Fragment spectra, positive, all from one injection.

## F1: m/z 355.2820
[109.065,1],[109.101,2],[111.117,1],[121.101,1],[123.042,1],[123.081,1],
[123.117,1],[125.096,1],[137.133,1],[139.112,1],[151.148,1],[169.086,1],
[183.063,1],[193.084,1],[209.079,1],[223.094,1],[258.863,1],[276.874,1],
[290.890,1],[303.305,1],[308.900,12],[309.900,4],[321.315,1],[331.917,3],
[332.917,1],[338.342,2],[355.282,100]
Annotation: Small ions: 151.148 C11H19+, 125.096 C8H13O+, 123.117 C9H15+, 111.117 C8H15+, 109.101 C8H13+, 109.065 C7H9O+. No confident formula. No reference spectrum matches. Observed at 490 s.

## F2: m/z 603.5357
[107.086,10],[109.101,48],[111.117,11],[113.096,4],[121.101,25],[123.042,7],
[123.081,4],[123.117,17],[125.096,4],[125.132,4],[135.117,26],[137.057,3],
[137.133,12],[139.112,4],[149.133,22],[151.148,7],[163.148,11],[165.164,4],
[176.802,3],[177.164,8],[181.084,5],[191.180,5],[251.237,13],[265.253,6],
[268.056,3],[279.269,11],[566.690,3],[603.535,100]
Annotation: C39H71O4+; most likely C39H72O5 as [M+H-H2O]+. No structure assigned. Observed at 647 s.
Fragment ions: 603.535: precursor | 279.269: C19H35O+ | 265.253: C18H33O+ | 251.237: C17H31O+ | 191.180: C14H23+ | 177.164: C13H21+ | 165.164: C12H21+ | 163.148: C12H19+ | 151.148: C11H19+ | 149.133: C11H17+ | 139.112: C9H15O+ | 137.133: C10H17+ | 135.117: C10H15+ | 125.132: C9H17+ | 125.096: C8H13O+ | 123.117: C9H15+ | 113.096: C7H13O+ | 111.117: C8H15+ | 109.101: C8H13+ | 107.086: C8H11+

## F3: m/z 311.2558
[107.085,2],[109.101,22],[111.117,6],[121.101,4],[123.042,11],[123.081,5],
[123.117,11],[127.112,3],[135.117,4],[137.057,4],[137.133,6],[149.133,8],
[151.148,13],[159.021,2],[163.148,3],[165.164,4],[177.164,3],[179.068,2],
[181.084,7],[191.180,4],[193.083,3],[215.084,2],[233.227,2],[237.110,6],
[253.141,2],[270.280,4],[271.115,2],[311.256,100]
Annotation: Small ions: 111.117 C8H15+, 109.101 C8H13+, 107.085 C8H11+. No confident formula. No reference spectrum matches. Observed at 487 s.

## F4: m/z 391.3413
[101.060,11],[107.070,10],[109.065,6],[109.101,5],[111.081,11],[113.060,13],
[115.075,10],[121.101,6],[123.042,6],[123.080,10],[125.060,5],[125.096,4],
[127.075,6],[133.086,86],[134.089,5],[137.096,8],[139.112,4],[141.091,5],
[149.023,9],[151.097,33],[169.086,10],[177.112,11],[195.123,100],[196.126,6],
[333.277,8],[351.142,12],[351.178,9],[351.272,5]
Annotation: C22H47O5+; most likely C22H46O5 as [M+H]+. No structure assigned. Observed at 499 s.
Fragment ions: 195.123: C8H19O5+ | 151.097: C6H15O4+ | 141.091: C8H13O2+ | 139.112: C9H15O+ | 137.096: C9H13O+ | 127.075: C7H11O2+ | 125.096: C8H13O+ | 125.060: C7H9O2+ | 115.075: C6H11O2+ | 113.060: C6H9O2+ | 111.081: C7H11O+ | 109.101: C8H13+ | 109.065: C7H9O+ | 107.070: C4H11O3+ | 101.060: C5H9O2+
Structure candidates for C22H46O5 [M+H]+, most likely first: 2-[2-[2-(2-tetradecoxyethoxy)ethoxy]ethoxy]ethanol, CCCCCCCCCCCCCCOCCOCCOCCOCCO: 0.30 | 2-[2-[2-(2-tetradecan-6-yloxyethoxy)ethoxy]ethoxy]ethanol, CCCCCCCCC(CCCCC)OCCOCCOCCOCCO: 0.05 | 2-[2-[2-(2-tetradecan-7-yloxyethoxy)ethoxy]ethoxy]ethanol, CCCCCCCC(CCCCCC)OCCOCCOCCOCCO: 0.04 | none of these: 0.61

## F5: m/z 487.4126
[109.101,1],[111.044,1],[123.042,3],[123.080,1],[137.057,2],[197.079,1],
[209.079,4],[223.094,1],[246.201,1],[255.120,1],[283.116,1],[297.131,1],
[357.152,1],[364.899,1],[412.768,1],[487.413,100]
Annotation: Small ions: 109.101 C8H13+. No confident formula. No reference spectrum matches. Observed at 533 s.

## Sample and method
Mass spectrometer: Q Exactive
This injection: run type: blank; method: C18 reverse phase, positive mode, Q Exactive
Title: Populus trees 153 microbial isolates
Tags: Populus tree, Plant-microbiome
